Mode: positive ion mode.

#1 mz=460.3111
m/z 70.065 = 0.16, 89.060 = 1.00 C4H9O2+, 103.039 = 0.05 C4H7O3+, 133.086 = 0.82 C6H13O3+, 135.117 = 0.06 C10H15+, 162.022 = 0.13, 177.112 = 0.17 C8H17O4+, 202.060 = 0.05, 208.183 = 0.04, 415.255 = 0.19 C18H39O10+ (C2H7N lost)
Call: [M+NH4]+ of C20H42O10; best candidate, uncertain: PEG-10EO, CCOCCOCCOCCOCCOCCOCCOCCOCCOCCO. Class: Organooxygen compounds. (p = 0.52). Elutes at 2.6 min.
Chance of each structure for C20H42O10 [M+NH4]+: PEG-10EO, CCOCCOCCOCCOCCOCCOCCOCCOCCOCCO (0.52); other (0.48)

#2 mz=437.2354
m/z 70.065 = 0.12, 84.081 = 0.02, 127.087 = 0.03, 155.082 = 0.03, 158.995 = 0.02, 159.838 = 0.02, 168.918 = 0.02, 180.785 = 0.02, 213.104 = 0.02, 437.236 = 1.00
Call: Small ions: 155.082 C7H11N2O2+, 127.087 C6H11N2O+, 84.081 C5H10N+, 70.065 C4H8N+. Possible markers: 84.081 (lysine or pipecolate immonium), 70.065 (proline immonium). No confident formula. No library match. Elutes at 2.6 min.

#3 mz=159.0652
m/z 55.055 = 0.18 C4H7+, 55.935 = 0.11, 56.050 = 0.35, 57.034 = 0.20 C3H5O+, 67.055 = 0.42 C5H7+ (C2H4O4 lost), 81.070 = 1.00 C6H9+ (CH2O4 lost), 95.085 = 0.13, 131.085 = 0.11, 140.144 = 0.16, 159.065 = 0.12 C7H11O4+ (precursor)
Call: C7H11O4+; most likely C7H10O4 as [M+H]+. No structure assigned. (p = 0.80). Elutes at 2.7 min.

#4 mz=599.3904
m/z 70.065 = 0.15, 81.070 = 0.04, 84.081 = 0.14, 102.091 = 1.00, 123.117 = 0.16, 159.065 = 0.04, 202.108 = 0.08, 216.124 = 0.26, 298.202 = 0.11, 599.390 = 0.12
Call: Small ions: 123.117 C9H15+, 102.091 C5H12NO+, 84.081 C5H10N+, 70.065 C4H8N+. Candidate ion formulas, none certain: C31H55N2O9+ (81% of fragment height). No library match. Elutes at 2.7 min.

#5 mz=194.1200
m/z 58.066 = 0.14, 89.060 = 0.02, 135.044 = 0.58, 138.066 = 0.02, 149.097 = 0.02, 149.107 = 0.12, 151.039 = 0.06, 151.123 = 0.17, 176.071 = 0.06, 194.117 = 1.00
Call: Small ions: 58.066 C3H8N+. No confident formula. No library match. Elutes at 2.7 min.

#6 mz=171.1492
m/z 55.055 = 0.14 C4H7+, 57.070 = 0.06 C4H9+, 58.065 = 0.11 C3H8N+, 72.045 = 0.62 C3H6NO+ (C6H13N lost), 83.086 = 0.18 C6H11+ (C3H8N2O lost), 89.071 = 1.00 C3H9N2O+ (C6H10 lost), 130.966 = 0.11, 145.049 = 0.12, 148.977 = 0.29, 171.148 = 0.94 C9H19N2O+ (precursor)
Call: C9H19N2O+; most likely C9H18N2O as [M+H]+. No structure assigned. (p = 0.86). Elutes at 2.7 min.
Chance of each structure for C9H18N2O [M+H]+: 3-Cyclohexyl-1,1-dimethylurea, CN(C)C(=O)NC1CCCCC1 (0.48); other (0.52)

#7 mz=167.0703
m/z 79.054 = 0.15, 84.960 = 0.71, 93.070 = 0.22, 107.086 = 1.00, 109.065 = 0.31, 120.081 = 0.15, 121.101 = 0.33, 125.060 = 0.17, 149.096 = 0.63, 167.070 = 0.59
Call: Neutral losses: C2H2O to 125.060, C2H2O3 to 93.070. Small ions: 125.060 C7H9O2+, 109.065 C7H9O+, 107.086 C8H11+, 93.070 C7H9+, 79.054 C6H7+. No confident formula. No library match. Elutes at 2.7 min.

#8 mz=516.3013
m/z 69.034 = 0.15 C4H5O+, 83.049 = 0.10 C5H7O+, 87.044 = 0.41 C4H7O2+, 89.060 = 1.00 C4H9O2+, 99.044 = 0.38 C5H7O2+, 111.044 = 0.22 C6H7O2+, 125.060 = 0.10 C7H9O2+, 133.086 = 0.54 C6H13O3+, 155.070 = 0.22 C8H11O3+, 499.274 = 0.14 C22H43O12+ (NH3 lost)
Call: Ion formula probably C22H46NO12+. (p = 0.69). Elutes at 2.7 min.
Chance of each structure for C22H42O12 [M+NH4]+: OCCOCCOCCOCCOC1COC2C(OCCOCCOCCOCCO)COC12 (0.28); O=C(CCCCC(=O)OCCOCCOCCOCCO)OCCOCCOCCOCCO (0.06); OCCOCCOCCOCCOCCOC1COC2C(OCCOCCOCCO)COC12 (in silico) (0.03); other (0.63)

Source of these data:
Sample origin: Homo sapiens
Mass spectrometer: Q Exactive
Preparation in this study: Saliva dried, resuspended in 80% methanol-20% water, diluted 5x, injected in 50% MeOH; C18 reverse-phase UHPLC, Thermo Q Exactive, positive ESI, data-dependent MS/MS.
Material: saliva
Extract: 80% methanol
Time: waking
Study: SEED - Saliva Dataset
